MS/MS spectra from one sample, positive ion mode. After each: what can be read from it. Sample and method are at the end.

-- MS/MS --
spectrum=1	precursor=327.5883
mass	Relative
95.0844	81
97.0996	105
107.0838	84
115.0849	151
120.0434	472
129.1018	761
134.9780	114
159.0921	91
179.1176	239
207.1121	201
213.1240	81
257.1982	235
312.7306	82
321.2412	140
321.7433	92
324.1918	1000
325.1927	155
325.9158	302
Fragments with one fitting formula: 115.0849 C5H11N2O+, 97.0996 C7H13+. RT 6.5 min.

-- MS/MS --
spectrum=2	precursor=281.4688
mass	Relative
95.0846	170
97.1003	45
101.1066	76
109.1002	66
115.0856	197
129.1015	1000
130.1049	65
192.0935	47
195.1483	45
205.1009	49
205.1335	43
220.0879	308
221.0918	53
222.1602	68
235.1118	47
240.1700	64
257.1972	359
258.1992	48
Unknown. RT 6.5 min.

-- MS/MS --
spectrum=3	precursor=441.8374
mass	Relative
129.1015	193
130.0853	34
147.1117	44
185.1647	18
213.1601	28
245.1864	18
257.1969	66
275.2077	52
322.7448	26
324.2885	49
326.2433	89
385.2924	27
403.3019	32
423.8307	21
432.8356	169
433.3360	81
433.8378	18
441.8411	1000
Mass differences fit H2O to 423.8307. RT 6.5 min.

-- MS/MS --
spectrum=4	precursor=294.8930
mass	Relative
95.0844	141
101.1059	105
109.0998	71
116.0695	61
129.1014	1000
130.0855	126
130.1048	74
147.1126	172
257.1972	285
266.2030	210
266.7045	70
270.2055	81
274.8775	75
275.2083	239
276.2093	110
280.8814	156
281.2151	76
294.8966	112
No confident match or formula. RT 6.5 min.

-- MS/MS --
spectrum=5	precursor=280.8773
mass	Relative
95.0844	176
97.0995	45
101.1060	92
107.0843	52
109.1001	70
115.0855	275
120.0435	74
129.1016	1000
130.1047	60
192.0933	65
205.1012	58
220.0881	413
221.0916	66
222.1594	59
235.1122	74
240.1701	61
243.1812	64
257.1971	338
Not annotated. RT 6.5 min.

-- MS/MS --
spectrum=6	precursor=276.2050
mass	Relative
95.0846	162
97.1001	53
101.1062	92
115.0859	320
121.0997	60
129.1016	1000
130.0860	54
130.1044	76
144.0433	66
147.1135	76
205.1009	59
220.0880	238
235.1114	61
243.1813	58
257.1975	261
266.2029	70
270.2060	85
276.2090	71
Ranked ion formulas (unconfirmed): C16H26N3O+ (55% of fragment height). Fragments with one fitting formula: 115.0859 C5H11N2O+, 101.1062 C5H13N2+, 97.1001 C7H13+. RT 6.6 min.

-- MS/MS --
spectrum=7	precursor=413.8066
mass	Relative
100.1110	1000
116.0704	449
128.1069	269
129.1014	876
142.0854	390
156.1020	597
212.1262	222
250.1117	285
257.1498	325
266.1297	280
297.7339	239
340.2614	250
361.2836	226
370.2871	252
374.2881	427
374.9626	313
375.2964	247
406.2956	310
Fragments with one fitting formula: 116.0704 C5H10NO2+, 100.1110 C6H14N+. RT 6.6 min.

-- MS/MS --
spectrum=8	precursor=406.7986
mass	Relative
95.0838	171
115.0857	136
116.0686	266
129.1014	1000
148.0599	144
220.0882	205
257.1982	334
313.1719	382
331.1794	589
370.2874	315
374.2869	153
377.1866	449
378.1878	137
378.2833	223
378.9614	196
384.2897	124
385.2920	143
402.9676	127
Fragments with one fitting formula: 116.0686 C5H10NO2+, 115.0857 C5H11N2O+. RT 6.6 min.

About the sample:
Source: Photorhabdus or Xenorhabdus
MS platform: impact
Preparation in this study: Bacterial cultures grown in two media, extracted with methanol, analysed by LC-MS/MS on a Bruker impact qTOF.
This injection: extract: methanol; material: bacterial culture extract; method: Bruker impact qTOF LC-MS/MS
Dataset: PhotoXeno Thai screen
MassIVE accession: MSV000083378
